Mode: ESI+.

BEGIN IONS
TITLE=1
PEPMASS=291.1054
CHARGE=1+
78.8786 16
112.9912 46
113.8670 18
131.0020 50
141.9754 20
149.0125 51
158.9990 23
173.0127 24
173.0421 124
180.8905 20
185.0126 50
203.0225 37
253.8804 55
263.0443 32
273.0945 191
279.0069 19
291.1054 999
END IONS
Best ion formula, uncertain: C10H20NaO8+. RT = 21 s

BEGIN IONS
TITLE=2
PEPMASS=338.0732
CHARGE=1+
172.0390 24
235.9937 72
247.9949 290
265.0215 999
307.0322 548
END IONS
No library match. No confident formula. Neutral losses: CH5N to 307.0322. RT = 177 s

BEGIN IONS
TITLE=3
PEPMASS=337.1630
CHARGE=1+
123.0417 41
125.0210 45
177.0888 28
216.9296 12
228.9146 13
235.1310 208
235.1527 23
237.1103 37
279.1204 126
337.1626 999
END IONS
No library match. Ranked ion formulas (unconfirmed): C16H26NaO6+ 0.09. RT = 147 s

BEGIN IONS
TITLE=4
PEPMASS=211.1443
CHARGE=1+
80.9481 30
81.0700 39 C6H9+ loss of C5H10N2O2
86.0966 438 C5H12N+ loss of C6H7NO2
93.0699 62 C7H9+ loss of C4H10N2O2
95.0856 79 C7H11+ loss of C4H8N2O2
97.0648 34 C6H9O+ loss of C5H10N2O
98.0601 154 C5H8NO+ loss of C6H11NO
99.0443 52 C5H7O2+ loss of C6H12N2
99.0805 43 C6H11O+ loss of C5H8N2O
105.0335 61 C7H5O+ loss of C4H14N2O
105.0698 32 C8H9+ loss of C3H10N2O2
107.0857 53 C8H11+ loss of C3H8N2O2
109.1013 29 C8H13+ loss of C3H6N2O2
113.0960 20 C7H13O+ loss of C4H6N2O
114.0913 30 C6H12NO+ loss of C5H7NO
119.0856 112 C9H11+ loss of C2H8N2O2
123.1171 23 C9H15+ loss of C2H4N2O2
125.0963 36 C8H13O+ loss of C3H6N2O
133.1014 69 C10H13+ loss of CH6N2O2
135.1168 205 C10H15+ loss of CH4N2O2
137.0960 35 C9H13O+ loss of C2H6N2O
138.1281 37 C9H16N+ loss of C2H3NO2
149.0597 122
153.1275 100 C10H17O+ loss of CH2N2O
175.1484 227
183.1491 72 C10H19N2O+ loss of CO
193.1592 32
211.1445 999 C11H19N2O2+ precursor
END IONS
Best ion formula, uncertain: C11H19N2O2+. (p = 0.86). RT = 150 s

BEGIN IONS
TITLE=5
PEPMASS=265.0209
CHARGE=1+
193.9846 36
220.0004 169 C9H6N3S2+ loss of CH3NO
235.9949 364 C9H6N3OS2+ loss of CH3N
247.9949 999 C10H6N3OS2+ loss of NH3
265.0214 443 C10H9N4OS2+ precursor
END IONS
Likely formula C10H8N4OS2 ([M+H]+, ion C10H9N4OS2+). (p = 0.71). RT = 177 s

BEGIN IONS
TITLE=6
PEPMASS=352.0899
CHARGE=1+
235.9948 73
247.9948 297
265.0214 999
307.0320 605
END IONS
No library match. No confident formula. Neutral losses: C2H7N to 307.0320. RT = 177 s

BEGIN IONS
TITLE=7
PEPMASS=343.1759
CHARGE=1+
75.0444 47 C3H7O2+
83.0494 90 C5H7O+
85.0286 999 C4H5O2+
87.0442 24
105.0335 104 C7H5O+
107.0857 50 C8H11+
109.0652 36
111.0444 79 C6H7O2+
129.0546 540 C6H9O3+
133.1012 75 C10H13+
135.1168 111 C10H15+
147.0654 76 C6H11O4+ loss of C11H16O3
161.0966 110 C11H13O+ loss of C6H14O6
163.0756 139 C10H11O2+ loss of C7H16O5
179.1068 200 C11H15O2+ loss of C6H12O5
197.1174 780 C11H17O3+ loss of C6H10O4
343.1747 160 C17H27O7+ precursor
END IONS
Likely formula C17H26O7 ([M+H]+, ion C17H27O7+). (p = 0.73). RT = 161 s

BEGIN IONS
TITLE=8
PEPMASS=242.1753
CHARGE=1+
123.9734 58
131.9742 79
135.1168 79 C10H15+ loss of C3H9NO3
143.1311 60
159.9690 105
167.0977 56
177.9804 115
179.1070 185 C11H15O2+ loss of C2H9NO
197.1174 999 C11H17O3+ loss of C2H7N
242.1753 258 C13H24NO3+ precursor
END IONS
Best ion formula, uncertain: C13H24NO3+. (p = 0.78). RT = 165 s

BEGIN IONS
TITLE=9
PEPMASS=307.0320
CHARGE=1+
220.0000 43 C9H6N3S2+ loss of C3H5NO2
235.9949 179 C9H6N3OS2+ loss of C3H5NO
247.9949 645 C10H6N3OS2+ loss of C2H5NO
265.0215 999 C10H9N4OS2+ loss of C2H2O
307.0320 147 C12H11N4O2S2+ precursor
END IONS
Best ion formula, uncertain: C12H11N4O2S2+. (p = 0.54). RT = 177 s

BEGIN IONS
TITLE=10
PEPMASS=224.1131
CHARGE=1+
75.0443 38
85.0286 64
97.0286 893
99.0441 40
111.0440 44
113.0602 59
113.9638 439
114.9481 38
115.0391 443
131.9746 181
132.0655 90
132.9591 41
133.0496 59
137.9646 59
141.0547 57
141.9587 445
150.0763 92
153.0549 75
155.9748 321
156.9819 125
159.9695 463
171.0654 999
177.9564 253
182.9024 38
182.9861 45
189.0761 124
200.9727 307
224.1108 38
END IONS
Likely formula C8H14O6 ([M+NH4]+, ion C8H18NO6+). Much of the strong signal is not assigned to this ion. RT = 33 s

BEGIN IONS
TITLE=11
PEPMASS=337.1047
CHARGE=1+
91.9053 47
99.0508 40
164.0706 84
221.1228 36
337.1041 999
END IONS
Best ion formula, uncertain: C15H22KO6+. This ion alone may not settle the call. RT = 166 s

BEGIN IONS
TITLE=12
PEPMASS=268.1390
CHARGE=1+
75.0445 52 C3H7O2+ loss of C7H15NO5
81.0336 50 C5H5O+ loss of C5H17NO6
85.0286 552 C4H5O2+ loss of C6H17NO5
87.0441 247 C4H7O2+ loss of C6H15NO5
97.0285 429 C5H5O2+ loss of C5H17NO5
99.0443 143 C5H7O2+ loss of C5H15NO5
109.0289 56 C6H5O2+ loss of C4H17NO5
111.0439 42 C6H7O2+ loss of C4H15NO5
113.0611 26
124.9922 25
127.0391 379 C6H7O3+ loss of C4H15NO4
129.0540 27
136.0619 999
141.0544 40
145.0496 697 C6H9O4+ loss of C4H13NO3
153.0546 374 C8H9O3+ loss of C2H13NO4
159.0652 305 C7H11O4+ loss of C3H11NO3
177.0760 194 C7H13O5+ loss of C3H9NO2
180.0571 27
183.0657 137 C9H11O4+ loss of CH11NO3
201.0759 64 C9H13O5+ loss of CH9NO2
END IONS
Likely formula C10H18O7 ([M+NH4]+, ion C10H22NO7+). Class: Organooxygen compounds. (p = 0.92). RT = 25 s

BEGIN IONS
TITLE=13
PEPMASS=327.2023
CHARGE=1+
87.0443 47 C4H7O2+
89.0598 999 C4H9O2+ (piece *CCOCCO)
92.0910 35
132.0977 31
133.0859 523 C6H13O3+ (piece *CCOCCOCCO)
143.1881 34
177.1124 129 C8H17O4+ (piece *CCOCCOCCOCCO)
193.2211 31
249.0736 36
285.0509 48
286.9282 37
END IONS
[M+H]+ of C14H30O8, probably heptaethylene glycol, OCCOCCOCCOCCOCCOCCOCCO. Class: Organooxygen compounds. (p = 0.77). RT = 131 s.
Structure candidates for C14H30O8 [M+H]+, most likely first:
  heptaethylene glycol, OCCOCCOCCOCCOCCOCCOCCO, p=0.77
  none of these, p=0.23

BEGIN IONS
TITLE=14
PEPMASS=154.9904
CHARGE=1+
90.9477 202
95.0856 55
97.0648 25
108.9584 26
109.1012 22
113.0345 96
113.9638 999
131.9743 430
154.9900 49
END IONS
Likely iron adduct ion: FeC4H7N2O+. (p = 0.92). RT = 134 s

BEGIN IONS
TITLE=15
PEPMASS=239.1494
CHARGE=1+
89.0599 999 C4H9O2+ loss of C6H14O4
90.9769 35
105.0337 49 C7H5O+ loss of C3H18O5
133.0861 425 C6H13O3+ loss of C4H10O3
204.0990 27
239.1495 101 C10H23O6+ precursor
END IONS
Tentatively pentaethylene glycol, OCCOCCOCCOCCOCCO (C10H22O6, [M+H]+). (p = 0.65). RT = 56 s.
Structure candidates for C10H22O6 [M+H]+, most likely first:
  pentaethylene glycol, OCCOCCOCCOCCOCCO, p=0.65
  none of these, p=0.35

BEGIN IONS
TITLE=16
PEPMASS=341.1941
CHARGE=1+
79.0990 16
80.9485 15
114.0874 16
201.0884 14
251.9442 16
309.1673 198 C15H26NaO5+ loss of CH4O
323.1832 147 C16H28NaO5+ loss of H2O
333.9182 19
341.1938 999 C16H30NaO6+ precursor
END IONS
Best ion formula, uncertain: C16H30NaO6+. (p = 0.84). RT = 155 s

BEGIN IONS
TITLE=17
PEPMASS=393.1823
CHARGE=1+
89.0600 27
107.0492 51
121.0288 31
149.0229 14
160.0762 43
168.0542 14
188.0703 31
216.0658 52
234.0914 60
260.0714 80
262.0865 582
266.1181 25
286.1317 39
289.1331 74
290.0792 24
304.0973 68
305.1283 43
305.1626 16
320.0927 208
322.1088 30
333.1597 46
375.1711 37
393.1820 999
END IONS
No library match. Ranked ion formulas (unconfirmed): C20H26FN2O5+ 0.73; C23H25N2O4+ 0.27. The first would be C20H25FN2O5 as [M+H]+. If C20H26FN2O5+: fragment formulas: 375.1711 C20H24FN2O4+, 322.1088 C16H17FNO5+, 320.0927 C16H15FNO5+, 305.1283 C19H17N2O2+, 304.0973 C16H15FNO4+, 289.1331 C19H17N2O+, 262.0865 C17H12NO2+, 260.0714 C14H11FNO3+, 216.0658 C12H10NO3+, 188.0703 C11H10NO2+, 107.0492 C7H7O+. RT = 168 s

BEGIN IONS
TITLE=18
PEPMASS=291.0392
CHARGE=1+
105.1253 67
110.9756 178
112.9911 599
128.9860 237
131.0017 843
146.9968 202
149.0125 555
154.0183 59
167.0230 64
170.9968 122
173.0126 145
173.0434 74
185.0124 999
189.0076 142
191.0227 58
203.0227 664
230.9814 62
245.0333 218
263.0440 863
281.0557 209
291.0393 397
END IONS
Reads as metal adduct ion. (p = 0.72). RT = 30 s

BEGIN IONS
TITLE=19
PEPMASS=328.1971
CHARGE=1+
89.0599 999 C4H9O2+
133.0861 727 C6H13O3+ loss of C7H17NO5
168.0358 42
177.1119 260 C8H17O4+ loss of C5H13NO4
205.1071 57
283.1754 675 C12H27O7+ loss of CH3NO
311.1707 111 C13H27O8+ loss of NH3
END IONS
Tentatively O=COCCOCCOCCOCCOCCOCCO (C13H26O8, [M+NH4]+). (p = 0.63). RT = 139 s.
Structure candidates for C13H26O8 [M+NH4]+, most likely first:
  O=COCCOCCOCCOCCOCCOCCO, p=0.63
  none of these, p=0.37

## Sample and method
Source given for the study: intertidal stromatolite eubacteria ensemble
Mass spectrometer: Q Exactive
Preparation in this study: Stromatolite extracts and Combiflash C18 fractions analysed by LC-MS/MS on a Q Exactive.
Setting: intertidal pool
Data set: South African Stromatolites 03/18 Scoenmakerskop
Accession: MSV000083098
